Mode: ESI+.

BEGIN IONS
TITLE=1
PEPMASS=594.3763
101.0605 6 C5H9O2+
131.0735 4
133.0854 19 C6H13O3+
177.1117 15 C8H17O4+
525.2894 28
526.2877 7
577.3442 100 C25H53O14+ (NH3 lost)
578.3465 17
579.3369 10
594.3694 68 C25H56NO14+ (precursor)
END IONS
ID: Tentative composition C25H56NO14+. This scan alone may not settle the call. (p = 0.72). RT = 2.8 min

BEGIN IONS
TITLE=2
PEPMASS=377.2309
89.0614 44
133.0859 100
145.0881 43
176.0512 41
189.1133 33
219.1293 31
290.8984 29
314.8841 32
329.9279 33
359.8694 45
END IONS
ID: Fragments with one fitting formula: 89.0614 C4H9O2+. Possible markers: 89.0614 (polyethylene glycol unit). RT = 3.1 min

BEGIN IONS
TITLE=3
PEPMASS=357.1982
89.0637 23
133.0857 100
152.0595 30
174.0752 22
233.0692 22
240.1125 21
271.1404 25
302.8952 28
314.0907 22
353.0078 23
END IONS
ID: No confident match or formula. RT = 3.5 min

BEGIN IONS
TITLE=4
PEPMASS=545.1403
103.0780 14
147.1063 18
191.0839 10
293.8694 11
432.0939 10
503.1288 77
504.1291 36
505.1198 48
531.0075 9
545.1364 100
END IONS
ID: Losses from the precursor: C2H2O to 503.1288. RT = 4.5 min

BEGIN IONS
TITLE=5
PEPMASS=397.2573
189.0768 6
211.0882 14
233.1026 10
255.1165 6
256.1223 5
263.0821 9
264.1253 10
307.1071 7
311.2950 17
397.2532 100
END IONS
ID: Unknown. RT = 7.6 min

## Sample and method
Species: Homo sapiens
Acquired on: maXis
Study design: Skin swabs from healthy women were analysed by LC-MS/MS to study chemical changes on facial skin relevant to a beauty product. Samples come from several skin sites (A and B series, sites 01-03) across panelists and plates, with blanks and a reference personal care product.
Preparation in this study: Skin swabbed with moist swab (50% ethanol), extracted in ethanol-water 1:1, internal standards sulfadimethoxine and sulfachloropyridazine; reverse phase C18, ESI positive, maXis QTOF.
Material: facial skin swab
Extract: ethanol-water 1:1
Method: C18 reverse phase, ESI positive, maXis
Clinical group: healthy
Title: Shiseido skin samples
Repository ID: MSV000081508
